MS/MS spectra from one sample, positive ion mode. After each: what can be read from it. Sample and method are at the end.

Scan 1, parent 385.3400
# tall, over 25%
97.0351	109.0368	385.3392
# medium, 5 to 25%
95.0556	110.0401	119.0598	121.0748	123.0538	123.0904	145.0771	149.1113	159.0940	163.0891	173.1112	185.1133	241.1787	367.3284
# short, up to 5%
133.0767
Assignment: Neutral losses: H2O to 367.3284. Low-mass fragments fit 119.0598 C7H7N2+. Elutes at 7.0 min.

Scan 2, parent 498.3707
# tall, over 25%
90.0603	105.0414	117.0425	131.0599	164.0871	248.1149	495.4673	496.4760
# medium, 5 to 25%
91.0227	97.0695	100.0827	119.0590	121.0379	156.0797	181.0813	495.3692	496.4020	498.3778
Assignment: Low-mass fragments fit 131.0599 C8H7N2+. Elutes at 7.0 min.

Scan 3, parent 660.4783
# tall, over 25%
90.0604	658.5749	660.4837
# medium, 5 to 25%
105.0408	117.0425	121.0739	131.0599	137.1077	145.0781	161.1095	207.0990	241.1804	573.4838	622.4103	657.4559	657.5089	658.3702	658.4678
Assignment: Low-mass fragments fit 137.1077 C8H13N2+, 131.0599 C8H7N2+. Elutes at 6.9 min.

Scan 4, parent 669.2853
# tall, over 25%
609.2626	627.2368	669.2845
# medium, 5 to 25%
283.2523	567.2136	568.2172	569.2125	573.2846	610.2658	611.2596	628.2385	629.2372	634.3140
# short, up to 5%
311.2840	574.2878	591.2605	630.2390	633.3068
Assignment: Neutral losses: HCl to 633.3068, C3H6 to 627.2368, C2H4O2 to 609.2626. Elutes at 6.8 min.

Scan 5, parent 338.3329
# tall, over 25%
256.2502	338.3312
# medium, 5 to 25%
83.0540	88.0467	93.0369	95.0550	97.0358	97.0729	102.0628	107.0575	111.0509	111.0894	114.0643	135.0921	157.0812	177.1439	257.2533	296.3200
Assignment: Low-mass fragments fit 135.0921 C8H11N2+. Elutes at 6.9 min.

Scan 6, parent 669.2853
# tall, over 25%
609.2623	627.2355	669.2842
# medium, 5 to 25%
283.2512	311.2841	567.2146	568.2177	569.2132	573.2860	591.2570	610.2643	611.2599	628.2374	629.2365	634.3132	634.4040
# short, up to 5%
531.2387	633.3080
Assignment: Neutral losses: HCl to 633.3080, C3H6 to 627.2355, C2H4O2 to 609.2623. Elutes at 6.9 min.

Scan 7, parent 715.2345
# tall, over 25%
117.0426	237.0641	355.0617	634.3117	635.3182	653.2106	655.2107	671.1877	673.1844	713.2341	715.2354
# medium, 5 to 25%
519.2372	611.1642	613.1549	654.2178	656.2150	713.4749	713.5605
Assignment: Neutral losses: C3H6 to 673.1844, C2H4O2 to 655.2107. Elutes at 7.0 min.

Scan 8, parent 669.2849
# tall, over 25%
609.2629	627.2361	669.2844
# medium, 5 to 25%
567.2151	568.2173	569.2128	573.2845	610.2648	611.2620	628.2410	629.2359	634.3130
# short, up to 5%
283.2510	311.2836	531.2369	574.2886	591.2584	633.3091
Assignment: Neutral losses: C3H6 to 627.2361, C2H4O2 to 609.2629. Elutes at 6.9 min.

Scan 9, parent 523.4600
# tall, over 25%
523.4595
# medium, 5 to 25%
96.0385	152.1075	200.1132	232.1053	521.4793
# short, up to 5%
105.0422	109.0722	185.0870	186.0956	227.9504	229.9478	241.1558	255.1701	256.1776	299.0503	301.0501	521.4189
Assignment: Low-mass fragments fit 152.1075 C9H14NO+. Elutes at 6.9 min.

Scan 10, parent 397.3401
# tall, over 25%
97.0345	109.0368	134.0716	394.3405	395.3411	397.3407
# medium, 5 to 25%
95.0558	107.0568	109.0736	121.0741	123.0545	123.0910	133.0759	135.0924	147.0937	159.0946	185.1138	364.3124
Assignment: Low-mass fragments fit 134.0716 C7H8N3+, 133.0759 C8H9N2+. Elutes at 6.8 min.

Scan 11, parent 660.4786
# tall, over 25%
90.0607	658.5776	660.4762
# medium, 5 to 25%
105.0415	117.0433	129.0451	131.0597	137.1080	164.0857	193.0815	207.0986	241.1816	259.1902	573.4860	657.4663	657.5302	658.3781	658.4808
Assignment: Low-mass fragments fit 137.1080 C8H13N2+, 129.0451 C8H5N2+. Elutes at 6.8 min.

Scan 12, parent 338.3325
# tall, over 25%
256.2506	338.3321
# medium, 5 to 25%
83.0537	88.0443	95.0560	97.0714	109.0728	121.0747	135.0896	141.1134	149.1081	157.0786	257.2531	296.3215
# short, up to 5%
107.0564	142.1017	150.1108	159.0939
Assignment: Neutral losses: C2H2O to 296.3215. Elutes at 6.9 min.

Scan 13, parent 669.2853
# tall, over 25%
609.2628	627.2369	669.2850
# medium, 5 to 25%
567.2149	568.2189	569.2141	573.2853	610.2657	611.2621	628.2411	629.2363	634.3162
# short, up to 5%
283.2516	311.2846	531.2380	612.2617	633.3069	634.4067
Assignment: Neutral losses: HCl to 633.3069, C3H6 to 627.2369, C2H4O2 to 609.2628. Elutes at 6.9 min.

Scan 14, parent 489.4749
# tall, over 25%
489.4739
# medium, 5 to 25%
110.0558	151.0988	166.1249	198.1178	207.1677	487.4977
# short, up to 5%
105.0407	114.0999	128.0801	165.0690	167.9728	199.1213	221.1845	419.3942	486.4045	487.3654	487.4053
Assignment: Unknown. Elutes at 7.0 min.

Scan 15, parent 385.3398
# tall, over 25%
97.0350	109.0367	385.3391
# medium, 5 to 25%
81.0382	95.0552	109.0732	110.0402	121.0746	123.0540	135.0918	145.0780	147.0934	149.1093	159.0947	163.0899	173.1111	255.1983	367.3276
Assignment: Neutral losses: H2O to 367.3276. Low-mass fragments fit 135.0918 C8H11N2+. Elutes at 7.0 min.

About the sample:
Organism: Moorena bouillonii
Acquired on: impact HD
Sample: setting: Guam; material: cyanobacterial biomass; latitude and longitude as deposited: 13.44 N, 144.64 E; extract: dichloromethane-methanol (2:1); shrimp association: shrimp
Project: Moorena bouillonii extracts
Accession: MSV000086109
